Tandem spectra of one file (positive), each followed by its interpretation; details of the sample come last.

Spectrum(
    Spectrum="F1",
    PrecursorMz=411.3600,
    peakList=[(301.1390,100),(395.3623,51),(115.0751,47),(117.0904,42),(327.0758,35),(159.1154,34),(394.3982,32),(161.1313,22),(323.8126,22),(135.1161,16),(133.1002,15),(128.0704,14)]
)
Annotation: By mass alone: 161.1313 C12H17+, 159.1154 C12H15+, 135.1161 C10H15+, 133.1002 C10H13+, 128.0704 C6H10NO2+, 117.0904 C6H13O2+, 115.0751 C6H11O2+. No formula scored well. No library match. RT = 18.7 min

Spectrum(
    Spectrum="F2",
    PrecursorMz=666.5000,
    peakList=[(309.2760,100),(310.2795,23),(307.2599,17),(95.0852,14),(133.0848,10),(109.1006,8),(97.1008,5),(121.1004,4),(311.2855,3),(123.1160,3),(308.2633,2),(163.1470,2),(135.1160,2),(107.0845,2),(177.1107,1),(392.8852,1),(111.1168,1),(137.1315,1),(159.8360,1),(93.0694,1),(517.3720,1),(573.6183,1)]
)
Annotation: By mass alone: 109.1006 C8H13+, 97.1008 C7H13+, 95.0852 C7H11+. No formula scored well. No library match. RT = 18.8 min

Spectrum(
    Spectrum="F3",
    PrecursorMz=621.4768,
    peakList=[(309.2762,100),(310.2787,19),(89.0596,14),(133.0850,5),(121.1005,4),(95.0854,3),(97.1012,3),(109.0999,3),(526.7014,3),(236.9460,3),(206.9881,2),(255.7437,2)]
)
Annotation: By mass alone: 133.0850 C6H13O3+, 89.0596 C4H9O2+. Candidate ion formulas, none certain: C36H65N2O6+ (64% of fragment height). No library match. RT = 18.8 min

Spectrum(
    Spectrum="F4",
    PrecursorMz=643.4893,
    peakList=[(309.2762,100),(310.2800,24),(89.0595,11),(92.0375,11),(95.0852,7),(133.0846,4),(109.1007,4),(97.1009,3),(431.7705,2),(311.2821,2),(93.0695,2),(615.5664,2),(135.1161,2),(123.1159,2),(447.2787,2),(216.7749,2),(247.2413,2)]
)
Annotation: Candidate ion formulas, none certain: C40H67O6+ (64% of fragment height). If right, neutral C40H66O6, [M+H]+. If C40H67O6+: assigned ions: 309.2762 C20H37O2+, 95.0852 C7H11+. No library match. RT = 18.8 min

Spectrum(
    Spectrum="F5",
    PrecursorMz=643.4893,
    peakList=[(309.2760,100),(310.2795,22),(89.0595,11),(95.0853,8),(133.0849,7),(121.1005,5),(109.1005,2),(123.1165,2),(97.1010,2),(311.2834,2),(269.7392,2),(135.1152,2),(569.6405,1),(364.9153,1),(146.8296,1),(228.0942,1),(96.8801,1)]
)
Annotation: By mass alone: 133.0849 C6H13O3+, 95.0853 C7H11+, 89.0595 C4H9O2+. No formula scored well. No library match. RT = 18.8 min

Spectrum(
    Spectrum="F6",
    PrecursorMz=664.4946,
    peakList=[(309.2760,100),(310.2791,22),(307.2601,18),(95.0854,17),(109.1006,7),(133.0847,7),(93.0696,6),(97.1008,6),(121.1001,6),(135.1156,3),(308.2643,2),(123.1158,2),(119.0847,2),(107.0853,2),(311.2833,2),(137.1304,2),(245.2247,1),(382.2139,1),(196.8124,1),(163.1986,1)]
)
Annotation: Ion C35H70NO10+, likely [M+NH4]+ of C35H66O10; structure open. RT = 18.8 min

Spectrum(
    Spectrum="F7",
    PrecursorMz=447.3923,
    peakList=[(57.0703,100,"C4H9+"),(71.0858,100,"C5H11+"),(82.9892,70,"H4O3P+"),(85.1011,57,"C6H13+"),(346.7849,4),(172.9844,4),(441.1888,3),(89.0593,3),(58.0736,3),(361.7701,3),(149.0227,3),(72.0891,3),(64.9785,3),(61.9251,3)]
)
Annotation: Ion C26H56O3P+, likely [M+H]+ of C26H55O3P; structure open. (p = 0.88). RT = 18.8 min.
Structure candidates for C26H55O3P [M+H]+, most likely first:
ditridecyl hydrogen phosphite, CCCCCCCCCCCCCOP(O)OCCCCCCCCCCCCC 0.30
bis(11-methyldodecyl) hydrogen phosphite, CC(C)CCCCCCCCCCOP(O)OCCCCCCCCCCC(C)C 0.07
octyl bis(3,5,5-trimethylhexyl) phosphite, CCCCCCCCOP(OCCC(C)CC(C)(C)C)OCCC(C)CC(C)(C)C 0.04
decyl dioctyl phosphite, CCCCCCCCCCOP(OCCCCCCCC)OCCCCCCCC 0.04
CC(C)CCCCCCCOP(OCCCCCC(C)C)OCCCCCC(C)C (in silico) 0.03
none of these 0.52

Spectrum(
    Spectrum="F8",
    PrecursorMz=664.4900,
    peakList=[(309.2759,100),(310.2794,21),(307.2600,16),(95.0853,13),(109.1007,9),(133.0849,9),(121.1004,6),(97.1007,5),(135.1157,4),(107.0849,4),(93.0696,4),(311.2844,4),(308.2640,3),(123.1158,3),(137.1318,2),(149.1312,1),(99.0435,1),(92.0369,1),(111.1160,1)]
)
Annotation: By mass alone: 133.0849 C6H13O3+, 121.1004 C9H13+, 109.1007 C8H13+, 95.0853 C7H11+. No formula scored well. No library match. RT = 18.9 min

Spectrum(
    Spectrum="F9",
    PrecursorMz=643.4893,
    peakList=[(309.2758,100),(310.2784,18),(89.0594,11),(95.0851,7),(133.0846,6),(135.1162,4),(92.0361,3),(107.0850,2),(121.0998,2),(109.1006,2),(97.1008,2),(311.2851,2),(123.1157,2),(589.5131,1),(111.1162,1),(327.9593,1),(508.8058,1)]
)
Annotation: By mass alone: 95.0851 C7H11+, 89.0594 C4H9O2+. No formula scored well. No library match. RT = 18.9 min

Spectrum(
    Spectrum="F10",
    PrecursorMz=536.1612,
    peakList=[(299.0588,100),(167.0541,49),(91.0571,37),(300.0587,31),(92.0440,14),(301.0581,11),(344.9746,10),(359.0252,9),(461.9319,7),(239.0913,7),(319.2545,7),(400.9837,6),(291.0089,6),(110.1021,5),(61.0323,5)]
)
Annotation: Likely siloxane background ion. (p = 0.95). RT = 18.9 min

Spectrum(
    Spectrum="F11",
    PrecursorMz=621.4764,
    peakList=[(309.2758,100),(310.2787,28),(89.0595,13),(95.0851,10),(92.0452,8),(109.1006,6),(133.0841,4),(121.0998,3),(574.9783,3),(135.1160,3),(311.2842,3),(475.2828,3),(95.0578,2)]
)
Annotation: By mass alone: 109.1006 C8H13+, 95.0851 C7H11+, 89.0595 C4H9O2+. No formula scored well. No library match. RT = 18.9 min

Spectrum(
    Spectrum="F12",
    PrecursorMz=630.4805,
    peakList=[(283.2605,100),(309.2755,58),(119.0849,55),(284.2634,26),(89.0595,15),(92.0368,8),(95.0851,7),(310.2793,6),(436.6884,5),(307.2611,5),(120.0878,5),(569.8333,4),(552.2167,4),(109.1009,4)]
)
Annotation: By mass alone: 119.0849 C9H11+, 95.0851 C7H11+, 89.0595 C4H9O2+. No formula scored well. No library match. RT = 18.9 min

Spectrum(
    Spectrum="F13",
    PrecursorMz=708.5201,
    peakList=[(309.2762,100,"C20H37O2+"),(307.2609,33,"C20H35O2+"),(310.2792,17),(109.1006,8,"C8H13+"),(133.0847,6),(647.9660,5),(135.1155,5,"C10H15+"),(308.2655,5),(693.0135,4),(686.3130,4),(548.1778,4),(486.6745,4),(184.2206,4),(111.8965,3)]
)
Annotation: Ion formula probably C37H74NO11+. (p = 0.66). RT = 18.9 min.
Structure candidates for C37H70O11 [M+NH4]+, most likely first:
CCCCCCCCC=CCCCCCCCC(=O)OCCOCCOCCOCCOCCOCCOCCOCCC(=O)OCC (in silico) 0.14
none of these 0.86

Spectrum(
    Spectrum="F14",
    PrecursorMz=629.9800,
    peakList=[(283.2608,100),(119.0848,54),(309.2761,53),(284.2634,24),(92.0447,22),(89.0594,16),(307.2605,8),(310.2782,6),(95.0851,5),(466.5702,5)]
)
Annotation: By mass alone: 119.0848 C9H11+, 95.0851 C7H11+, 89.0594 C4H9O2+. No formula scored well. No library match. RT = 18.9 min

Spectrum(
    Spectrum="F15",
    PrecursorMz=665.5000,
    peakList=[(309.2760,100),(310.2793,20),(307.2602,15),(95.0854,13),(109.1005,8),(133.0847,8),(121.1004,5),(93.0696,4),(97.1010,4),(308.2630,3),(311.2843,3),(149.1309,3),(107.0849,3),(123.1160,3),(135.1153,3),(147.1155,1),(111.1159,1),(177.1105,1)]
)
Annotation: Ion formula probably C35H70NO10+. What was isolated is the M+1 isotope of that ion. RT = 18.9 min

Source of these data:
Sample origin: Theonella swinhoei
Mass spectrometer: Q Exactive
Preparation in this study: Whole sponge extracts and extracts of Entotheonella-enriched cell fractions from differential centrifugation; UPLC-MS/MS or nanoLC-MS/MS on a Q Exactive.
Strain: yellow chemotype
Material: whole sponge extract
Data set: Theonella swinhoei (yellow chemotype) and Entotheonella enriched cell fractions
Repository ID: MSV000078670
